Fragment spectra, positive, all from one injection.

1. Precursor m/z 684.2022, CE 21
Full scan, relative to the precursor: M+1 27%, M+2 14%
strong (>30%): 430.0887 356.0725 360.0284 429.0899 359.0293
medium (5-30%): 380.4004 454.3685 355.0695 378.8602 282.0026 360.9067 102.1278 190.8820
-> Likely siloxane background ion. A better scan would help confirm this. Retention time: 21.8 min.

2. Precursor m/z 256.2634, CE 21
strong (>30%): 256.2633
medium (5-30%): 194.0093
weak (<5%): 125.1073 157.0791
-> Composition C16H34NO+; not identified further. May be an in-source fragment. The spectrum may be mixed. Retention time: 21.8 min.

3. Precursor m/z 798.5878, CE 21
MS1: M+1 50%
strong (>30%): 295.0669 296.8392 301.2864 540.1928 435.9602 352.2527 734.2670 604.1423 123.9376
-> Best ion formula, uncertain: C48H80NO8+. Another ion of the same compound would help confirm this. Some main peaks are unassigned, so the spectrum may be mixed. Retention time: 21.8 min.

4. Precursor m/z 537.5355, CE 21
strong (>30%): 537.5347 [C34H69N2O2+ precursor] 282.2791 [C18H36NO+] 299.3055 [C18H39N2O+] 281.2950 [C18H37N2+]
weak (<5%): 490.0493 396.7285 110.0690 396.7613 123.9693
-> Likely N-[2-(hexadecanoylamino)ethyl]hexadecanamide, CCCCCCCCCCCCCCCC(=O)NCCNC(=O)CCCCCCCCCCCCCCC or a close isomer (C34H68N2O2, [M+H]+). Retention time: 21.8 min.
Chance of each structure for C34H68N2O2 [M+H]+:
  71% N-[2-(hexadecanoylamino)ethyl]hexadecanamide, CCCCCCCCCCCCCCCC(=O)NCCNC(=O)CCCCCCCCCCCCCCC
  4% 2-hexyl-N-[2-(2-hexyldecanoylamino)ethyl]decanamide, CCCCCCCCC(CCCCCC)C(=O)NCCNC(=O)C(CCCCCC)CCCCCCCC
  25% something else

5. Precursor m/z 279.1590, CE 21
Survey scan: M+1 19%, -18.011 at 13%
strong (>30%): 149.0233 [C8H5O3+] 167.0339 [C8H7O4+]
medium (5-30%): 71.0854 [C5H11+] 57.0699 [C4H9+] 279.1589 [C16H23O4+ precursor]
-> [M+H]+ of C16H22O4; best candidate, uncertain: MEHP, CCCCC(CC)COC(=O)c1ccccc1C(=O)O. Retention time: 21.8 min.
Chance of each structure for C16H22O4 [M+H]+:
  67% MEHP, CCCCC(CC)COC(=O)c1ccccc1C(=O)O
  4% Octyl hydrogen phthalate, CCCCCCCCOC(=O)c1ccccc1C(=O)O
  29% something else

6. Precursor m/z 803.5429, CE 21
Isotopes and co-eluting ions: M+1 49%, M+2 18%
strong (>30%): 413.2661 [C24H38NaO4+]
weak (<5%): 803.5431 [C48H76NaO8+ precursor] 301.1414 [C16H22NaO4+]
-> Best ion formula, uncertain: C48H76NaO8+. Retention time: 21.8 min.

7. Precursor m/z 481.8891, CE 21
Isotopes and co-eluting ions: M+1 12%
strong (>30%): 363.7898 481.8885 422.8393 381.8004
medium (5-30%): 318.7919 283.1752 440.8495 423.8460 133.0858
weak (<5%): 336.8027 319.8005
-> Likely inorganic or metal-containing ion. Retention time: 21.8 min.

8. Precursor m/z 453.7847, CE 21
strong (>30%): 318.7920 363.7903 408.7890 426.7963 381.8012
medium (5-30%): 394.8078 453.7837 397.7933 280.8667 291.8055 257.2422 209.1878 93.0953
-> Likely inorganic or metal-containing ion. The spectrum may be mixed. Retention time: 21.8 min.

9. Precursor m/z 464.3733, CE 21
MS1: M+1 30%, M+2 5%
strong (>30%): 74.0964 [C4H12N+]
medium (5-30%): 464.3731 [C28H50NO4+ precursor]
-> Best ion formula, uncertain: C28H50NO4+. Retention time: 21.8 min.

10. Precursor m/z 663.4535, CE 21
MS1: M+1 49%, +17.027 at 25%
strong (>30%): 663.4534 [C42H64O4P+ precursor] 551.3280 [C34H48O4P+] 495.2656 [C30H40O4P+] 607.3909 [C38H56O4P+ (loss of C4H8)]
weak (<5%): 439.2021 [C26H32O4P+] 552.3297
-> Likely Tris(2,4-di-tert-butylphenyl)phosphate, CC(C)(C)c1ccc(OP(=O)(Oc2ccc(C(C)(C)C)cc2C(C)(C)C)Oc2ccc(C(C)(C)C)cc2C(C)(C)C)c(C(C)(C)C)c1 or a close isomer (C42H63O4P, [M+H]+). Retention time: 21.8 min.
Chance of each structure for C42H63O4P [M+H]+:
  40% Tris(2,4-di-tert-butylphenyl)phosphate, CC(C)(C)c1ccc(OP(=O)(Oc2ccc(C(C)(C)C)cc2C(C)(C)C)Oc2ccc(C(C)(C)C)cc2C(C)(C)C)c(C(C)(C)C)c1
  4% tris(3,5-ditert-butylphenyl) phosphate, CC(C)(C)c1cc(OP(=O)(Oc2cc(C(C)(C)C)cc(C(C)(C)C)c2)Oc2cc(C(C)(C)C)cc(C(C)(C)C)c2)cc(C(C)(C)C)c1
  56% something else

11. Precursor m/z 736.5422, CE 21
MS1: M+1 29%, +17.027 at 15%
strong (>30%): 736.5422 [C51H71NNaO+ precursor]
medium (5-30%): 663.4540 [C47H60NaO+ (loss of C4H11N)] 607.3866 551.3274 [C39H44NaO+] 495.2644 [C35H36NaO+]
weak (<5%): 158.9642 603.0923 617.9611 584.3760 185.2017
-> Best ion formula, uncertain: C51H71NNaO+. A better scan would help confirm this. Retention time: 21.8 min.

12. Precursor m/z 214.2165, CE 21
strong (>30%): 214.2166 [C13H28NO+ precursor] 154.1591 [C10H20N+ (loss of C3H8O)]
weak (<5%): 158.0269 89.0170 179.0053
-> C13H28NO+; most likely C13H27NO as [M+H]+. No structure assigned. Retention time: 21.8 min.

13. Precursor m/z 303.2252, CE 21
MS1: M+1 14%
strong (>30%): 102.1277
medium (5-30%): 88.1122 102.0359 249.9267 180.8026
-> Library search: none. Formula: undetermined. Retention time: 21.9 min.

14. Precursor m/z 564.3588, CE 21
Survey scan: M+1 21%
strong (>30%): 105.0698 [C8H9+] 133.0858 [C6H13O3+] 89.0596 [C4H9O2+] 282.2792 [C18H36NO+] 310.3100 [C20H40NO+] 548.3397 327.3372 299.3055 281.2951
medium (5-30%): 309.3263 134.0893 556.8408 225.1277 [C16H17O+] 177.1127 [C8H17O4+] 87.0440 [C4H7O2+] 61.0194 67.0663 185.0141
-> Best ion formula, uncertain: C24H54NO13+. Retention time: 21.9 min.

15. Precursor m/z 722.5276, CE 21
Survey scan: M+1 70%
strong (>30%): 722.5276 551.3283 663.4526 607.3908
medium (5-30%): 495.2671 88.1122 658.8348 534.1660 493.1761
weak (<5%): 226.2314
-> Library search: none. Formula candidates: C45H73NO4P+ (score 0.21, explains 70%). Neutral losses: C3H9N to 663.4526. Retention time: 21.9 min.

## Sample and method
Organism: Homo sapiens; human cytomegalovirus
Instrument: Thermo Orbitrap Exploris 240
Sample: strain: primary human foreskin fibroblasts (HFF); material: cultured primary fibroblast cells; method: positive mode, reversed phase C18; treatment: HCMV infection with vehicle (water); time: 72 hours post infection; sample source: Primary human fibroblast cells (HFF)
Data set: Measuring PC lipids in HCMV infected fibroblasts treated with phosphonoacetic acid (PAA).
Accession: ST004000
